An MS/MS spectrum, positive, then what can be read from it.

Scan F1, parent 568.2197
{"mz": [86.0967,105.0331,149.0595,150.0626,193.0854,199.1807,200.1847,227.1757,228.1766,233.0794,295.2379,340.2601,341.2639,408.3253,453.3438], "rel_int": [0.106,0.092,1.000,0.096,0.130,0.273,0.064,0.577,0.081,0.047,0.077,0.339,0.063,0.052,0.064], "annotation": ["","C7H5O+","C9H9O2+","","C11H13O3+","","","","","C13H13O4+","","","","",""]}
Interpretation: C30H34NO10+; most likely C30H30O10 as [M+NH4]+. No structure assigned. A better scan would help confirm this. Observed at 6.7 min.
Structure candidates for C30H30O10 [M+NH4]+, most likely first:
- O=C(OCCOCCOC(=O)c1ccccc1C(=O)OCCOCCOC(=O)c1ccccc1)c1ccccc1 (in silico) 17%
- something else 83%

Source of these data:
Acquired on: maXis
Material: swab
Dose: high
Project: International Space Station Swab Testing - Maxis
